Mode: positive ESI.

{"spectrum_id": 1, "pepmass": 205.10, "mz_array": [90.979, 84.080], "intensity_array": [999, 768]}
Reads as inorganic or metal-containing ion. This scan alone may not settle the call. Confidence 0.78. tR 1.0 min.

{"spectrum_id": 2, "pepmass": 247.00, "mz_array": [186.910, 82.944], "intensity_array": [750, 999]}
Reads as inorganic or metal-containing ion. This scan alone may not settle the call. Confidence 0.78. tR 1.0 min.

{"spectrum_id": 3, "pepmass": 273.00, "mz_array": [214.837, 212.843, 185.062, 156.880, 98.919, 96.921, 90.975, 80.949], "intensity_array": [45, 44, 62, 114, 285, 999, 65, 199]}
Reads as inorganic or metal-containing ion. Confidence 0.80. tR 1.0 min.

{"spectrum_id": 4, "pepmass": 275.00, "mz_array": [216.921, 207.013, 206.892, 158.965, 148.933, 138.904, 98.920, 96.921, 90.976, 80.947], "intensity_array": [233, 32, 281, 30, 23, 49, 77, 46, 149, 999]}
Reads as inorganic or metal-containing ion. Confidence 0.80. tR 1.0 min.

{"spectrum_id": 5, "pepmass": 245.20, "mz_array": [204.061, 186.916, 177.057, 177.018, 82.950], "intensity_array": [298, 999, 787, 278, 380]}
Reads as inorganic or metal-containing ion. This scan alone may not settle the call. Confidence 0.78. tR 1.0 min.

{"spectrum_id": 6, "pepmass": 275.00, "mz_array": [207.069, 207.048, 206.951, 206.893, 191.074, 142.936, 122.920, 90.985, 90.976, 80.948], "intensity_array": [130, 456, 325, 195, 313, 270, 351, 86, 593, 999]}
Reads as inorganic or metal-containing ion. Confidence 0.80. tR 1.0 min.

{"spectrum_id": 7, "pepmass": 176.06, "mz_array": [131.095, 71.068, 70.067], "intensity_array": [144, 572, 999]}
Reads as inorganic or metal-containing ion. This scan alone may not settle the call. Confidence 0.78. tR 1.0 min.

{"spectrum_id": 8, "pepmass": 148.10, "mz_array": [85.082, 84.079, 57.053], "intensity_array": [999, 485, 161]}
Reads as inorganic or metal-containing ion. This scan alone may not settle the call. Confidence 0.78. tR 1.0 min.

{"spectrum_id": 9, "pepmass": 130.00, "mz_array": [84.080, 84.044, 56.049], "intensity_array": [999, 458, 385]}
Reads as inorganic or metal-containing ion. This scan alone may not settle the call. Confidence 0.78. tR 1.0 min.

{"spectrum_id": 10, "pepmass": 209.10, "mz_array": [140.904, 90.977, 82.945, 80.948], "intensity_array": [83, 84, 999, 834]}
Reads as inorganic or metal-containing ion. Confidence 0.80. tR 1.0 min.

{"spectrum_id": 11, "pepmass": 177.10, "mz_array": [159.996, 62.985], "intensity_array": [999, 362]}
Reads as inorganic or metal-containing ion. This scan alone may not settle the call. Confidence 0.78. tR 1.0 min.

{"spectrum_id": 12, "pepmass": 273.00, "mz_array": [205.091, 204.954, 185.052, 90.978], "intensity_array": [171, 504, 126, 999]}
Reads as inorganic or metal-containing ion. Confidence 0.80. tR 1.0 min.

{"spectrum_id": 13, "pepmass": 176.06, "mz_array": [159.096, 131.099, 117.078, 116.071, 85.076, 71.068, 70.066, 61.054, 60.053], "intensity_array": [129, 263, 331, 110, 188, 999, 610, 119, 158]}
Reads as inorganic or metal-containing ion. This scan alone may not settle the call. Confidence 0.78. tR 1.0 min.

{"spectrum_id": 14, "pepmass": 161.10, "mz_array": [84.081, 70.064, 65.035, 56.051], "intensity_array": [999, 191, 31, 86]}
Reads as inorganic or metal-containing ion. This scan alone may not settle the call. Confidence 0.78. tR 1.0 min.

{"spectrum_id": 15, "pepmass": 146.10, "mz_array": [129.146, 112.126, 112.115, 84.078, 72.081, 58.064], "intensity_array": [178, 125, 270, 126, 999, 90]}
Reads as inorganic or metal-containing ion. This scan alone may not settle the call. Confidence 0.78. tR 1.0 min.

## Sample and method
Source: Mus musculus
Acquired on: ABI Sciex 5600 TripleTOF
Preparation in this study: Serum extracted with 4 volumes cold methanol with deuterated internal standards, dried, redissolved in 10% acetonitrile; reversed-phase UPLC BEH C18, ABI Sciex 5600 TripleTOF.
Genotype: wild type
Treatment: none (chow diet)
Material: serum
Sample: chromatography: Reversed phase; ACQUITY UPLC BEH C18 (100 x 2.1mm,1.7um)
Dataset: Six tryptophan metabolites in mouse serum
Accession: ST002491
